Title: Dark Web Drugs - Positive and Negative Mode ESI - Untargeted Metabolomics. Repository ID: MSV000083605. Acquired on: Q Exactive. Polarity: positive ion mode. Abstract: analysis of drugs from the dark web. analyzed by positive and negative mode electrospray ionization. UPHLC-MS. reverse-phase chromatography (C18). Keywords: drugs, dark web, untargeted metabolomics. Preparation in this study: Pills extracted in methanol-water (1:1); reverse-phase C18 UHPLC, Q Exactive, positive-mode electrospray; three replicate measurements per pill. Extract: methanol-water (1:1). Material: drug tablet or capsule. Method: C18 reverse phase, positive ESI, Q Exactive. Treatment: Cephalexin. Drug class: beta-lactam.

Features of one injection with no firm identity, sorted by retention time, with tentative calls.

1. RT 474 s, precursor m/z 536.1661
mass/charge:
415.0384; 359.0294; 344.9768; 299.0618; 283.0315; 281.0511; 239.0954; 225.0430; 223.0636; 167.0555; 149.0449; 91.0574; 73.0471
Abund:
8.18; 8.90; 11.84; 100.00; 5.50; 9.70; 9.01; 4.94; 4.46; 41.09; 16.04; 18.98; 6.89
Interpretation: Reads as siloxane background ion.

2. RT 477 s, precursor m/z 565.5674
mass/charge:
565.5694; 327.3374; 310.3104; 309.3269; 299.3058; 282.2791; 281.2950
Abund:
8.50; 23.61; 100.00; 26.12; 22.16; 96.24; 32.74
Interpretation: Likely N-[2-(hexadecanoylamino)ethyl]octadecanamide, CCCCCCCCCCCCCCCCCC(=O)NCCNC(=O)CCCCCCCCCCCCCCC or a close isomer (C36H72N2O2, [M+H]+).
Chance of each structure for C36H72N2O2 [M+H]+: 0.73 N-[2-(hexadecanoylamino)ethyl]octadecanamide, CCCCCCCCCCCCCCCCCC(=O)NCCNC(=O)CCCCCCCCCCCCCCC; 0.27 something else

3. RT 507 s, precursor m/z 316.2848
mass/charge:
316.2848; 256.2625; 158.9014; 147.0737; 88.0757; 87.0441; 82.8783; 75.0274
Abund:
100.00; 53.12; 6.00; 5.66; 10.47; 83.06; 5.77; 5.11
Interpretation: Mass differences fit C2H4O2 to 256.2625. Main product ions: 256.2625 C16H34NO+, 88.0757 C4H10NO+, 87.0441 C4H7O2+. Tentatively 2-[dodecyl(2-hydroxyethyl)amino]ethyl acetate, CCCCCCCCCCCCN(CCO)CCOC(C)=O or a related isomer (C18H37NO3, [M+H]+).
Chance of each structure for C18H37NO3 [M+H]+: 0.35 2-[dodecyl(2-hydroxyethyl)amino]ethyl acetate, CCCCCCCCCCCCN(CCO)CCOC(C)=O; 0.65 something else

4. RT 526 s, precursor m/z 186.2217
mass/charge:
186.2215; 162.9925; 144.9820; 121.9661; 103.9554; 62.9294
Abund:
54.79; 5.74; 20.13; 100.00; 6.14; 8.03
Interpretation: Ion formula probably C12H28N+. Much of the strong signal is not assigned to this ion.

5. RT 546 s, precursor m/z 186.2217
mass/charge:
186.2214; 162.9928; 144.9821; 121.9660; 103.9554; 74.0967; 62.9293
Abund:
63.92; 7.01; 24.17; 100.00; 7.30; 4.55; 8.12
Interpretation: Ion formula probably C12H28N+. Much of the strong signal is not assigned to this ion.

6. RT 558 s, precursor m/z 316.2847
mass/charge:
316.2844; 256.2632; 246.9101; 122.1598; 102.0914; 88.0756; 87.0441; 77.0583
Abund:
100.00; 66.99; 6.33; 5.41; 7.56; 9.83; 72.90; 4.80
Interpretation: Mass differences fit C2H4O2 to 256.2632. Fragment formulas: 256.2632 C16H34NO+, 87.0441 C4H7O2+. Tentatively 2-[dodecyl(2-hydroxyethyl)amino]ethyl acetate, CCCCCCCCCCCCN(CCO)CCOC(C)=O or a related isomer (C18H37NO3, [M+H]+).
Chance of each structure for C18H37NO3 [M+H]+: 0.35 2-[dodecyl(2-hydroxyethyl)amino]ethyl acetate, CCCCCCCCCCCCN(CCO)CCOC(C)=O; 0.65 something else

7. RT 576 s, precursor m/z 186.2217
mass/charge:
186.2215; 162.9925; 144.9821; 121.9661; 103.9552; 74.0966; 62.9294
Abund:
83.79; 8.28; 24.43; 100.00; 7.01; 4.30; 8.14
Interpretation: Ion formula probably C12H28N+. Much of the strong signal is not assigned to this ion.

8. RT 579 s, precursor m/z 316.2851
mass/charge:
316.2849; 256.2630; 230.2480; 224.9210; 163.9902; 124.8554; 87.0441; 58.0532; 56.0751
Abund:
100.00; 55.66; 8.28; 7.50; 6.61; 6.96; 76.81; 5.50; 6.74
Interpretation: Mass differences fit C2H4O2 to 256.2630. Tentatively 2-[dodecyl(2-hydroxyethyl)amino]ethyl acetate, CCCCCCCCCCCCN(CCO)CCOC(C)=O or a related isomer (C18H37NO3, [M+H]+).
Chance of each structure for C18H37NO3 [M+H]+: 0.34 2-[dodecyl(2-hydroxyethyl)amino]ethyl acetate, CCCCCCCCCCCCN(CCO)CCOC(C)=O; 0.66 something else

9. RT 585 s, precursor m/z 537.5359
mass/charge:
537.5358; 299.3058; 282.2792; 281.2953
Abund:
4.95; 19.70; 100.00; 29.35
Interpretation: Likely N-[2-(hexadecanoylamino)ethyl]hexadecanamide, CCCCCCCCCCCCCCCC(=O)NCCNC(=O)CCCCCCCCCCCCCCC or a close isomer (C34H68N2O2, [M+H]+).
Chance of each structure for C34H68N2O2 [M+H]+: 0.73 N-[2-(hexadecanoylamino)ethyl]hexadecanamide, CCCCCCCCCCCCCCCC(=O)NCCNC(=O)CCCCCCCCCCCCCCC; 0.04 2-hexyl-N-[2-(2-hexyldecanoylamino)ethyl]decanamide, CCCCCCCCC(CCCCCC)C(=O)NCCNC(=O)C(CCCCCC)CCCCCCCC; 0.23 something else

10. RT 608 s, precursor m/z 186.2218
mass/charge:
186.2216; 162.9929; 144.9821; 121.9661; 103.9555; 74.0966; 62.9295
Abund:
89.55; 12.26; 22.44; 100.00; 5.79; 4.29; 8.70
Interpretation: Ion formula probably C12H28N+. Much of the strong signal is not assigned to this ion.

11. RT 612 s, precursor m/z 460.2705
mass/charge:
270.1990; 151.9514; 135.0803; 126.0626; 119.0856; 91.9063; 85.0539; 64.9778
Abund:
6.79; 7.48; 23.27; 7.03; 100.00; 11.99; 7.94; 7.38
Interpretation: Ion formula probably C27H34N5O2+.

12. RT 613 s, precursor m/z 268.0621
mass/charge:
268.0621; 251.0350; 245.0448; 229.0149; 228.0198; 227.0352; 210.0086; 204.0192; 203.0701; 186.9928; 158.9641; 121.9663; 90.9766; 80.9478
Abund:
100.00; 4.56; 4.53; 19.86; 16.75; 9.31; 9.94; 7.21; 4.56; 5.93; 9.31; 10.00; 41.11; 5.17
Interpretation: Probably not a sample metabolite as such: iron adduct ion, FeC9H16N4O2+.

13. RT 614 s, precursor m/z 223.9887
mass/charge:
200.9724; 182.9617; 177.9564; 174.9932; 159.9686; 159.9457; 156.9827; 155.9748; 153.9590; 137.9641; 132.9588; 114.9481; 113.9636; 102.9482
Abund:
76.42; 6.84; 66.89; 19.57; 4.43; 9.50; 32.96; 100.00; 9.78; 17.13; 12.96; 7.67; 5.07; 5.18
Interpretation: Reads as inorganic or metal-containing ion.

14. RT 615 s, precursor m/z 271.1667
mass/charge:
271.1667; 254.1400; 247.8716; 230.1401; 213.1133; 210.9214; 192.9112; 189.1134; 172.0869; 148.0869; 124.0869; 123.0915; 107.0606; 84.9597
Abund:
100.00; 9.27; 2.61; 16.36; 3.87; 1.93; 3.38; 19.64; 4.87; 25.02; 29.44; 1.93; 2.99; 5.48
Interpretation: Reads as inorganic or metal-containing ion. A better scan would help confirm this.

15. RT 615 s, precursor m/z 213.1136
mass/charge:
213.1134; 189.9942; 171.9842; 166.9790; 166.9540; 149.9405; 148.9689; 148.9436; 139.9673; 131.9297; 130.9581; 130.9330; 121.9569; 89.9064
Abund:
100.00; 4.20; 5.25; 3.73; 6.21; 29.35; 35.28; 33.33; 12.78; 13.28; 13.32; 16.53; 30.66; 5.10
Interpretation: Reads as inorganic or metal-containing ion.

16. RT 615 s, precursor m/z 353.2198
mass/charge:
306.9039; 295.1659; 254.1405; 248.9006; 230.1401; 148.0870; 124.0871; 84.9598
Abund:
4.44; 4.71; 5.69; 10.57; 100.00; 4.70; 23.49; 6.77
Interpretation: Assigned ions: 230.1401 C12H16N5+, 124.0871 C6H10N3+. Ion formula probably C18H25N8+.

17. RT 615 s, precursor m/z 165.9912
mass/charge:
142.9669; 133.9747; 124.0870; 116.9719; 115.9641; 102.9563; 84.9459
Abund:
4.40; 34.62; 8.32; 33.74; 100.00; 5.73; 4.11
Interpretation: Reads as inorganic or metal-containing ion.

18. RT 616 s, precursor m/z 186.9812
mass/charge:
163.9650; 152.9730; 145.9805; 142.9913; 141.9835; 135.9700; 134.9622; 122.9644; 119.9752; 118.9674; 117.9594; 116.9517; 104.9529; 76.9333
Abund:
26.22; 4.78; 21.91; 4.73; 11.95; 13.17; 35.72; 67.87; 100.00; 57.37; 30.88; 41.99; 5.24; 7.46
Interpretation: Reads as inorganic or metal-containing ion.

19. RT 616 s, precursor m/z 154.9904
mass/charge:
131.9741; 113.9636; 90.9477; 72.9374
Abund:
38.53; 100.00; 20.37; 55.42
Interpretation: Reads as inorganic or metal-containing ion.

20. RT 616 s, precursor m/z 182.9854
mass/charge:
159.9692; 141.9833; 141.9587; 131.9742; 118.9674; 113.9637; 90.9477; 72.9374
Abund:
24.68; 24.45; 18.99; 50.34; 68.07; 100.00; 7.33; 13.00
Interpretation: Reads as inorganic or metal-containing ion.

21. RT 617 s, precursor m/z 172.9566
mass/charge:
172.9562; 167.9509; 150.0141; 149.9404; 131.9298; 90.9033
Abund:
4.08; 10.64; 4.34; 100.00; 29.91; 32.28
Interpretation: Reads as inorganic or metal-containing ion.

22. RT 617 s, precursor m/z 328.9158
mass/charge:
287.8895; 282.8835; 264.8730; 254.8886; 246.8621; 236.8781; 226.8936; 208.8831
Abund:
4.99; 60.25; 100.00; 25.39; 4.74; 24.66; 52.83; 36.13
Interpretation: Reads as inorganic or metal-containing ion.

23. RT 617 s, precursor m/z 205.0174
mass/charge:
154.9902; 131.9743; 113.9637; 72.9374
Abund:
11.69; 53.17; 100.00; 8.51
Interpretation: Reads as inorganic or metal-containing ion.

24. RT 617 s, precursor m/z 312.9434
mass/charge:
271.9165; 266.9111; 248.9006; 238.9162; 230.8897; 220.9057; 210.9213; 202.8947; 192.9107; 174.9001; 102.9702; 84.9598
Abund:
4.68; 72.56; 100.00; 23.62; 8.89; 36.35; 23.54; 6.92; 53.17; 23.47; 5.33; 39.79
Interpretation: Reads as inorganic or metal-containing ion.

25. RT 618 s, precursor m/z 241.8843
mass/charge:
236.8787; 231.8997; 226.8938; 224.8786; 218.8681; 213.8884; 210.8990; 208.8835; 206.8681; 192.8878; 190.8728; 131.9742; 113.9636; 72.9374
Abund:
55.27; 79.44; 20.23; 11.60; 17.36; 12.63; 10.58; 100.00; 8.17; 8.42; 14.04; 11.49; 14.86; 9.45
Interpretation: Reads as inorganic or metal-containing ion.

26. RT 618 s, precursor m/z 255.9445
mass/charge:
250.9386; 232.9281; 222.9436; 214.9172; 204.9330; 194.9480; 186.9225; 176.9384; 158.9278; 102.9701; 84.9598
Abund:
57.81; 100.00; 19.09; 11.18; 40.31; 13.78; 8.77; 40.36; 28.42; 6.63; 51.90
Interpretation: Reads as inorganic or metal-containing ion.

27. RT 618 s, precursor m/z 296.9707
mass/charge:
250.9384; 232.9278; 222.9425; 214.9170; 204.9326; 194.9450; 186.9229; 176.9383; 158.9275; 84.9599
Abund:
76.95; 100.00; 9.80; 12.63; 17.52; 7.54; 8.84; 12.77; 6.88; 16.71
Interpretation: Reads as inorganic or metal-containing ion.

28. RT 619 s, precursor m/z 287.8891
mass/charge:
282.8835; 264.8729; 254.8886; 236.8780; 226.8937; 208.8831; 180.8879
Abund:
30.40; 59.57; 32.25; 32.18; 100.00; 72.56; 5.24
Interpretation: Reads as inorganic or metal-containing ion.

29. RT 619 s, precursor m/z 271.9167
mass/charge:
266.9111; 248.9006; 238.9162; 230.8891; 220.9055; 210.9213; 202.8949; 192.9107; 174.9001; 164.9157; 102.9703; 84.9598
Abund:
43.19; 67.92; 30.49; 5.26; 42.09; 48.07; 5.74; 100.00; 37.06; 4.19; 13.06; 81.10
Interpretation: Reads as inorganic or metal-containing ion.
